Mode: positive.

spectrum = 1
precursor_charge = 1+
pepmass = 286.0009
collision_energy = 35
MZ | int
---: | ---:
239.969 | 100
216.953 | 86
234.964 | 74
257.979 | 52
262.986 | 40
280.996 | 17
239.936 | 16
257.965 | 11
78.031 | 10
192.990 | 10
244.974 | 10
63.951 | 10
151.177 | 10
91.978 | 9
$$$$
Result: Reads as inorganic or metal-containing ion. RT 16.0 min.

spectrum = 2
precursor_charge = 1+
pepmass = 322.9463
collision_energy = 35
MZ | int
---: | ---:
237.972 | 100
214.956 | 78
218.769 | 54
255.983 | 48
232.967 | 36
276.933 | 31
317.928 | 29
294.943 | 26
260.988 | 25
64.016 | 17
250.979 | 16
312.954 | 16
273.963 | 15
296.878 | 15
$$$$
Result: Reads as inorganic or metal-containing ion. RT 16.0 min.

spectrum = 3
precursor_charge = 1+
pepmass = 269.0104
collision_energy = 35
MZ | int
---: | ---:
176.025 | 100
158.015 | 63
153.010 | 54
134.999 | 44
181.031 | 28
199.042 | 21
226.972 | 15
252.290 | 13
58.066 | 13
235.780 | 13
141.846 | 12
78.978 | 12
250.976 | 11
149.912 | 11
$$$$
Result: Reads as metal adduct ion. RT 16.1 min.

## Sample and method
MS platform: Q Exactive
Study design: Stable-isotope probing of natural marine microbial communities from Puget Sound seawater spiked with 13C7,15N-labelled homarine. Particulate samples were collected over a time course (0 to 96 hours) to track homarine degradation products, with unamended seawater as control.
Sample metadata: material: marine particulate matter on filter; latitude and longitude as deposited: 48.15 N, 123.01 W; dose: 90 nM; treatment: 13C7,15N-labelled homarine; method: HILIC positive mode DDA; time: 6 hours; setting: Puget Sound seawater, 8 m depth, summer
Study: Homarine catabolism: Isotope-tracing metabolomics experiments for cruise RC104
